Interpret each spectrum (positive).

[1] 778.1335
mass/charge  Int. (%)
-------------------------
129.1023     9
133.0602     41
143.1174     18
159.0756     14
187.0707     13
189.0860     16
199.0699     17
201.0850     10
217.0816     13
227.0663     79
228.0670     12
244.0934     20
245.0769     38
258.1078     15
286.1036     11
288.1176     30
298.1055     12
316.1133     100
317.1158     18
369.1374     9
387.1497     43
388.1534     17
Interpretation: No confident match or formula. RT = 225 s

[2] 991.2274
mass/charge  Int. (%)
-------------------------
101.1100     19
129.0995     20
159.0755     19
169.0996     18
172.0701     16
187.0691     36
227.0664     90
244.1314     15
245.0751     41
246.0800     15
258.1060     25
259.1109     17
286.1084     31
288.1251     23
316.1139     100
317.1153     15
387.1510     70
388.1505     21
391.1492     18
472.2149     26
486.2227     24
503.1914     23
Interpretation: Low-mass fragments fit 172.0701 C6H10N3O3+, 169.0996 C13H13+. RT = 229 s

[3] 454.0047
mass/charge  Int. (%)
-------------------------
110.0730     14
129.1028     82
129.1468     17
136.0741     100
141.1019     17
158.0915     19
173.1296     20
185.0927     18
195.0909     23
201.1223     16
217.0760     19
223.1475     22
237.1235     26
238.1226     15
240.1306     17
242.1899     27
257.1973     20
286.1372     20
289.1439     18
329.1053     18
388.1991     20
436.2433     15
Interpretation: Low-mass fragments fit 141.1019 C7H13N2O+. RT = 250 s

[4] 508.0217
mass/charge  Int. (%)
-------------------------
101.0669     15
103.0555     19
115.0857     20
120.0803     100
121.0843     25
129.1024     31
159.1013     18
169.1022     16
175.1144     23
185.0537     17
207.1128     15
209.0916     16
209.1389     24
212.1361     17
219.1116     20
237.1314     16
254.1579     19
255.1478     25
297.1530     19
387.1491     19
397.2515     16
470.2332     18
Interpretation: Low-mass fragments fit 159.1013 C8H15O3+, 120.0803 C8H10N+, 115.0857 C5H11N2O+. Commonly read as 120.0803 (phenylalanine immonium), though other structures fit. RT = 253 s

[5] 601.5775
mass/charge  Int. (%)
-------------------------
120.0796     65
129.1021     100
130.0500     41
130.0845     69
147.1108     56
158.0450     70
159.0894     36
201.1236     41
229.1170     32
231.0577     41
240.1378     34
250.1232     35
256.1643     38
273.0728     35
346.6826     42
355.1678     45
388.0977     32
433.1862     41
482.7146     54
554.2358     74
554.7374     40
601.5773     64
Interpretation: Low-mass fragments fit 147.1108 C6H15N2O2+, 130.0500 C5H8NO3+, 120.0796 C8H10N+. Commonly read as 120.0796 (phenylalanine immonium), though other structures fit. RT = 308 s

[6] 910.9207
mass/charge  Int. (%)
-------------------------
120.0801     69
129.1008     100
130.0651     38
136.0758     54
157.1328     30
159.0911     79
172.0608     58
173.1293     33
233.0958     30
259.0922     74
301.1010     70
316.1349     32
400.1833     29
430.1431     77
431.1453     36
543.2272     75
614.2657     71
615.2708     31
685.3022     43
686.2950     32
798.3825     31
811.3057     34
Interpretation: Low-mass fragments fit 136.0758 C8H10NO+, 130.0651 C9H8N+, 120.0801 C8H10N+. Commonly read as 136.0758 (tyrosine immonium), 130.0651 (indole methylene), 120.0801 (phenylalanine immonium), though other structures fit. RT = 336 s

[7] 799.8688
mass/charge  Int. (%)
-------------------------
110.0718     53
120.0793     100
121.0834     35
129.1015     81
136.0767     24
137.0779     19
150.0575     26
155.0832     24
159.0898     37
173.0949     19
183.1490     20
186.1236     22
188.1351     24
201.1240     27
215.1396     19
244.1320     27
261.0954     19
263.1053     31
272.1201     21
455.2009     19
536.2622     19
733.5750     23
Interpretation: Not annotated. RT = 338 s

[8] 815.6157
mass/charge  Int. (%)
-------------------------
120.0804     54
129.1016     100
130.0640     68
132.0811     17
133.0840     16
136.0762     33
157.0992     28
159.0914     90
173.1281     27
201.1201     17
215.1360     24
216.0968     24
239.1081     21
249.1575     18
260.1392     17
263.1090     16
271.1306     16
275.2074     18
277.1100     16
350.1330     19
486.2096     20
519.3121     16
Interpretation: Low-mass fragments fit 132.0811 C9H10N+, 130.0640 C9H8N+, 120.0804 C8H10N+. Commonly read as 130.0640 (indole methylene), 120.0804 (phenylalanine immonium), though other structures fit. RT = 338 s

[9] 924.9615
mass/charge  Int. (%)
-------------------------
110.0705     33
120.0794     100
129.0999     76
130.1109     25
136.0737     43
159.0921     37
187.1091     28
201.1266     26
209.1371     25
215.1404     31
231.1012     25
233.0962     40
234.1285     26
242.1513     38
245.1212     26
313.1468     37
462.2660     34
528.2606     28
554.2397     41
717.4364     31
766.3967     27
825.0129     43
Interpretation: Low-mass fragments fit 120.0794 C8H10N+. Commonly read as 120.0794 (phenylalanine immonium), though other structures fit. RT = 358 s

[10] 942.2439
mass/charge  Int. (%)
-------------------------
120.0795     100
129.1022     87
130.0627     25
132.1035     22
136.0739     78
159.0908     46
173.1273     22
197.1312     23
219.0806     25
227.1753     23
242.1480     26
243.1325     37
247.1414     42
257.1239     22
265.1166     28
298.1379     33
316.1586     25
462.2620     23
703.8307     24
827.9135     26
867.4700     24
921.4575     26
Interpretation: Low-mass fragments fit 159.0908 C10H11N2+, 120.0795 C8H10N+. Commonly read as 159.0908 (tryptophan immonium), 120.0795 (phenylalanine immonium), though other structures fit. RT = 359 s

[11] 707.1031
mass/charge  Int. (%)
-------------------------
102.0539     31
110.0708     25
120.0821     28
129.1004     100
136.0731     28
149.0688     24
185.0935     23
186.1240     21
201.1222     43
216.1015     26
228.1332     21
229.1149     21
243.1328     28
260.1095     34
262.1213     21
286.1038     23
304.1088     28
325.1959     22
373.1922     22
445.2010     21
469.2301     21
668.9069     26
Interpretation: Low-mass fragments fit 102.0539 C4H8NO2+. RT = 382 s

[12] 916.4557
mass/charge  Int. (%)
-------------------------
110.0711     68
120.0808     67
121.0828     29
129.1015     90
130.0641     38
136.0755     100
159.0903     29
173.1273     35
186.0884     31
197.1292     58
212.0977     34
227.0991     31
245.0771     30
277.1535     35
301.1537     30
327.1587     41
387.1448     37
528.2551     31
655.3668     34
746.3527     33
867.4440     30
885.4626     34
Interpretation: Low-mass fragments fit 159.0903 C10H11N2+, 136.0755 C8H10NO+, 130.0641 C9H8N+, 120.0808 C8H10N+. Commonly read as 159.0903 (tryptophan immonium), 136.0755 (tyrosine immonium), 130.0641 (indole methylene), though other structures fit. RT = 390 s

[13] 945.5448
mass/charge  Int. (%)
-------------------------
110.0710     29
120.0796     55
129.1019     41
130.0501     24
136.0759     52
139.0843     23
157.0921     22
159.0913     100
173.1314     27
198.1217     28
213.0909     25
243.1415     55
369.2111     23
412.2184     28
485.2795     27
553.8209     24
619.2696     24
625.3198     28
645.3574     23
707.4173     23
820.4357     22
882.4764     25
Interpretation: Low-mass fragments fit 173.1314 C13H17+, 136.0759 C8H10NO+, 120.0796 C8H10N+. Commonly read as 136.0759 (tyrosine immonium), 120.0796 (phenylalanine immonium), though other structures fit. RT = 392 s

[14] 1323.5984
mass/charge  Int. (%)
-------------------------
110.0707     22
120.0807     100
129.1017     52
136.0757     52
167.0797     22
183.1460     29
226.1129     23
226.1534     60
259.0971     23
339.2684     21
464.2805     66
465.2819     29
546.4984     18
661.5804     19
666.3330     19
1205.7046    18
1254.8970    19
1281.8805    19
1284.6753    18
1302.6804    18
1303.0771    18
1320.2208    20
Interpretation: Low-mass fragments fit 136.0757 C8H10NO+, 120.0807 C8H10N+. Commonly read as 136.0757 (tyrosine immonium), 120.0807 (phenylalanine immonium), though other structures fit. RT = 396 s

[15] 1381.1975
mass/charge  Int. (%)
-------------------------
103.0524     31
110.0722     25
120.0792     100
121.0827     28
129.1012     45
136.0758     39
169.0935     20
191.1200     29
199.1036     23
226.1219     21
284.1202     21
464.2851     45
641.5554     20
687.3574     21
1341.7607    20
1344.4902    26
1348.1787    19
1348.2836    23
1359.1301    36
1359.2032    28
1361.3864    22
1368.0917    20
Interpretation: Low-mass fragments fit 136.0758 C8H10NO+. Commonly read as 136.0758 (tyrosine immonium), though other structures fit. RT = 399 s

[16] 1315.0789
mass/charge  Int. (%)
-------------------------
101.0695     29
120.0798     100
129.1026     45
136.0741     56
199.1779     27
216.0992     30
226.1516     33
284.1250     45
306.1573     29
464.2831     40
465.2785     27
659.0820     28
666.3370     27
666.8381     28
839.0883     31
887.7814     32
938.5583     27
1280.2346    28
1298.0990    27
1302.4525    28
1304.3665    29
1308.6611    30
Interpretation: Low-mass fragments fit 120.0798 C8H10N+, 101.0695 C4H9N2O+. Commonly read as 120.0798 (phenylalanine immonium), though other structures fit. RT = 400 s

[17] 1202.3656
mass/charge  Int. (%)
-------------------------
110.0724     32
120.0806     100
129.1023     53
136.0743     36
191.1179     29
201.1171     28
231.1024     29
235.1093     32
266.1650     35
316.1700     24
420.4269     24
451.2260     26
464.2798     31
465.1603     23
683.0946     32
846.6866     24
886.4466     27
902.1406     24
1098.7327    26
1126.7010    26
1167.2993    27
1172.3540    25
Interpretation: Precursor loses CH2O to 1172.3540. Low-mass fragments fit 120.0806 C8H10N+. Commonly read as 120.0806 (phenylalanine immonium), though other structures fit. RT = 402 s

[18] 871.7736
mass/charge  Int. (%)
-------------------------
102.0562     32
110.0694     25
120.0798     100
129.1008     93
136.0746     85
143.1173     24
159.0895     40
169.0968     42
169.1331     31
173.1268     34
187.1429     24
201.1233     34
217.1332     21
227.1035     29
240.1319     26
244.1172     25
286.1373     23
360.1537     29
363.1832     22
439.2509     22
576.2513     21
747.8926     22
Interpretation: Low-mass fragments fit 169.1331 C9H17N2O+, 120.0798 C8H10N+. Commonly read as 120.0798 (phenylalanine immonium), though other structures fit. RT = 405 s

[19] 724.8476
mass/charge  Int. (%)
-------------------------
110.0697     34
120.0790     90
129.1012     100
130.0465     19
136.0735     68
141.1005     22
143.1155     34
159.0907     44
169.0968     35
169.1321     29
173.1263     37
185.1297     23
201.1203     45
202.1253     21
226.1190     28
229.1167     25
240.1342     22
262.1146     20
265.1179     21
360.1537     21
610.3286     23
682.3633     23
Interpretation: Low-mass fragments fit 159.0907 C10H11N2+. Commonly read as 159.0907 (tryptophan immonium), though other structures fit. RT = 405 s

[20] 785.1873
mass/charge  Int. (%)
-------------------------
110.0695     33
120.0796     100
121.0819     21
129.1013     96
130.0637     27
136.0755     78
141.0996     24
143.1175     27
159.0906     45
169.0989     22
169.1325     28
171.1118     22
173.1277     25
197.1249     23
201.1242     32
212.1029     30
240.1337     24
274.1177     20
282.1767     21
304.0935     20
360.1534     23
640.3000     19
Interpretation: Low-mass fragments fit 159.0906 C10H11N2+, 143.1175 C7H15N2O+, 136.0755 C8H10NO+, 120.0796 C8H10N+. Commonly read as 159.0906 (tryptophan immonium), 136.0755 (tyrosine immonium), 120.0796 (phenylalanine immonium), though other structures fit. RT = 405 s

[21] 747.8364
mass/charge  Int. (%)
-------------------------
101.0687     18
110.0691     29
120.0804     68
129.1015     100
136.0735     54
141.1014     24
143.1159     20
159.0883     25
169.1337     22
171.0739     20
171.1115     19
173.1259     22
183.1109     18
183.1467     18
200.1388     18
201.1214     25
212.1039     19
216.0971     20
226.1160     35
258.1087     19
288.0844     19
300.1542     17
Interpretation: Low-mass fragments fit 169.1337 C9H17N2O+, 120.0804 C8H10N+. Commonly read as 120.0804 (phenylalanine immonium), though other structures fit. RT = 406 s

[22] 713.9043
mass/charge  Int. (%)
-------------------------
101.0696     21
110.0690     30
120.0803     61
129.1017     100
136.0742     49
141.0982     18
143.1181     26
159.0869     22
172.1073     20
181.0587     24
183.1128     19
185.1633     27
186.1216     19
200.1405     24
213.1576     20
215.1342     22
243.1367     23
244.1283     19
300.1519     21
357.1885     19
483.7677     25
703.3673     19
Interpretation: Low-mass fragments fit 143.1181 C7H15N2O+, 120.0803 C8H10N+, 101.0696 C4H9N2O+. Commonly read as 120.0803 (phenylalanine immonium), though other structures fit. RT = 406 s

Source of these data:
Organism or sample type: Mus musculus
Mass spectrometer: maXis
Preparation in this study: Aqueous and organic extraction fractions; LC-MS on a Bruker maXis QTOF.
Sample metadata: extract: aqueous
Data set: Mouse dataset
Tags: Mouse
Accession: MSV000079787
